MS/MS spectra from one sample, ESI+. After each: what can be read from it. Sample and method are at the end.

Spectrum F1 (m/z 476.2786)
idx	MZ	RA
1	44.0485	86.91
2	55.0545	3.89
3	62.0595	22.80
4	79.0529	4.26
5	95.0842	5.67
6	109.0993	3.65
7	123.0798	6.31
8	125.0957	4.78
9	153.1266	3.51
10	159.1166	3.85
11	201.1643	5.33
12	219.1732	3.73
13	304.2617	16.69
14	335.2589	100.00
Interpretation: The ion is C23H43NO7P+. Estimated probability 0.99. Retention 6.5 min.
Peak assignments: m/z 44.0485 C2H6N+; m/z 62.0595 C2H8NO+; m/z 79.0529 C6H7+; m/z 95.0842 C7H11+; m/z 123.0798 C8H11O+; m/z 125.0957 C8H13O+; m/z 304.2617 C20H34NO+ (C3H9O6P lost)

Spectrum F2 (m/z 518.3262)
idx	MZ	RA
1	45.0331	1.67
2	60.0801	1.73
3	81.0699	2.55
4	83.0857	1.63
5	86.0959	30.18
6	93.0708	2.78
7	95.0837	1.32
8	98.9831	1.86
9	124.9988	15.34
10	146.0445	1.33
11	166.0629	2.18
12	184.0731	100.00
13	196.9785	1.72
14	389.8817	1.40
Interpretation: The ion is C26H49NO7P+. Retention 6.4 min.

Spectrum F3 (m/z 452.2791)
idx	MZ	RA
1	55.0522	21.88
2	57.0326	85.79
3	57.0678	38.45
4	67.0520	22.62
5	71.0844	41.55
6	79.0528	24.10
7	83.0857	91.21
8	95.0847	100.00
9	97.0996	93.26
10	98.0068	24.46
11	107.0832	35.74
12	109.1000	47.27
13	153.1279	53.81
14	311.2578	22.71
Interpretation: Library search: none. Formula: undetermined. Low-mass fragments fit 109.1000 C8H13+, 97.0996 C7H13+, 95.0847 C7H11+, 83.0857 C6H11+, 79.0528 C6H7+, 71.0844 C5H11+, 57.0326 C3H5O+. Retention 6.5 min.

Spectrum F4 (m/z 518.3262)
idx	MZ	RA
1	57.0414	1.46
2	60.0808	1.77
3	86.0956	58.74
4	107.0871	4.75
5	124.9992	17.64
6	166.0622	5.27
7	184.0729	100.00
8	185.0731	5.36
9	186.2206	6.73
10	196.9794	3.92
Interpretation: Likely formula C26H48NO7P ([M+H]+, ion C26H49NO7P+). Likely class: Glycerophospholipids. Estimated probability 0.76. Retention 6.5 min.
Peak assignments: m/z 86.0956 C5H12N+; m/z 124.9992 C2H6O4P+; m/z 166.0622 C5H13NO3P+; m/z 184.0729 C5H15NO4P+; m/z 186.2206 C12H28N+

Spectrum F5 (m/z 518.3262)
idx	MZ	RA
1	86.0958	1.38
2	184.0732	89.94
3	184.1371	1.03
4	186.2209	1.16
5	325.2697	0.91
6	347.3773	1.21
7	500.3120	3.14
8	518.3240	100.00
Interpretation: The ion is C26H49NO7P+. A better scan would help confirm this. Retention 6.4 min.

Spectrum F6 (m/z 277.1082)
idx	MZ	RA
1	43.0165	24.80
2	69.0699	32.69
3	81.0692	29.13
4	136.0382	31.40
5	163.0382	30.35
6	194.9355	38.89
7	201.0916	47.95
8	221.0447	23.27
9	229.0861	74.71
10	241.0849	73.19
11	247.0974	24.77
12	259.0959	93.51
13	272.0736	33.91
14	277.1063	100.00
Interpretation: Likely formula C15H16O5 ([M+H]+, ion C15H17O5+). Retention 6.4 min.

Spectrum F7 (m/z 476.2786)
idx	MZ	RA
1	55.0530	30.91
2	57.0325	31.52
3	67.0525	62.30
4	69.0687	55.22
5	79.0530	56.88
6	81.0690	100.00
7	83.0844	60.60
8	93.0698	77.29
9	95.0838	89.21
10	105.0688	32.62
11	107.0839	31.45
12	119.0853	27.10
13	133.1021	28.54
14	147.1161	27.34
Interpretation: A weak lead: LPE 18:3, C23H42NO7P, [M+H]+. A better scan would help confirm this. Estimated probability 0.57. Retention 6.4 min.
Peak assignments: m/z 55.0530 C4H7+; m/z 57.0325 C3H5O+; m/z 69.0687 C5H9+; m/z 79.0530 C6H7+; m/z 81.0690 C6H9+; m/z 83.0844 C6H11+; m/z 93.0698 C7H9+; m/z 105.0688 C8H9+; m/z 107.0839 C8H11+; m/z 119.0853 C9H11+; m/z 147.1161 C11H15+

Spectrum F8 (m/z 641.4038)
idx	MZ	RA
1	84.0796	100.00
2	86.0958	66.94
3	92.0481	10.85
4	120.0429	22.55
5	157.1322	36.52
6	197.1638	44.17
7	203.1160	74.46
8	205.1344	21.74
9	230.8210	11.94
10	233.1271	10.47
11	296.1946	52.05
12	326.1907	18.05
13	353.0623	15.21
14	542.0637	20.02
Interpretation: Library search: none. Formula: undetermined. Low-mass fragments fit 92.0481 C6H6N+, 86.0958 C5H12N+, 84.0796 C5H10N+. Retention 6.4 min.

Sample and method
Species: Aspergillus christenseniae
Mass spectrometer: 6545 Q-TOF LC/MS
Sample metadata: setting: agar plate screening; strain: IBT 22043; medium: malt extract autolysate agar (Oxoid)
Dataset: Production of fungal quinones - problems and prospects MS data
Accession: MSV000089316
